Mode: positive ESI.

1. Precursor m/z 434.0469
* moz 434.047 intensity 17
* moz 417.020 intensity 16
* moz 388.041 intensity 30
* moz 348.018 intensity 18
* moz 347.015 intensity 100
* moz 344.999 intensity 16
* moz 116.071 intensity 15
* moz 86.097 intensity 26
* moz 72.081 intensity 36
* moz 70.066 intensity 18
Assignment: Mass differences fit NH3 to 417.020, CH2O2 to 388.041. By mass alone: 116.071 C5H10NO2+, 86.097 C5H12N+, 72.081 C4H10N+, 70.066 C4H8N+. Commonly read as 86.097 (leucine or isoleucine immonium), 70.066 (proline immonium), though other structures fit. No formula scored well. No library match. Retention 8.0 min. CE 30.

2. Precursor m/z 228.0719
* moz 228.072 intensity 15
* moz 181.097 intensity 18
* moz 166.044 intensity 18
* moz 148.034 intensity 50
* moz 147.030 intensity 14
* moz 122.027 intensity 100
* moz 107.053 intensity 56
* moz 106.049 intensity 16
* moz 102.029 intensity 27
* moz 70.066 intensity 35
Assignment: By mass alone: 106.049 C3H8NO3+. No formula scored well. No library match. Retention 8.0 min. CE 30.

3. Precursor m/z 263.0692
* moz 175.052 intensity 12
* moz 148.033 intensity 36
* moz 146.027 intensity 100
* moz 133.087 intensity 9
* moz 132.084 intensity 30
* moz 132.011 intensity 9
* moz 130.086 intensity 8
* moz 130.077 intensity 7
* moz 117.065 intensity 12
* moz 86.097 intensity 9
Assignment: Likely formula C9H14N2O5S ([M+H]+, ion C9H15N2O5S+). A better scan would help confirm this. Retention 8.0 min. CE 30.
Fragment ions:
146.027 C5H8NO2S+
132.084 C6H14NS+
132.011 C4H6NO2S+
130.086 C6H12NO2+
117.065 C4H9N2O2+
86.097 C5H12N+
Chance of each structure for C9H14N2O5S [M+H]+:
CC(NC(=O)C1(C)NC(C(=O)O)CS1)C(=O)O (in silico) 0.17
none of these 0.83

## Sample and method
Organism: Mus musculus gut microbiota
Mass spectrometer: Thermo Q Exactive Orbitrap
Material: culture medium of fecal microbiota
Time: 24 h
Treatment: 13C-inulin
Method: HILIC positive mode
Dose: 4 g/L
This injection: chromatography: HILIC; SeQuant ZIC-HILIC (150 x 2.1mm, 5um)
Title: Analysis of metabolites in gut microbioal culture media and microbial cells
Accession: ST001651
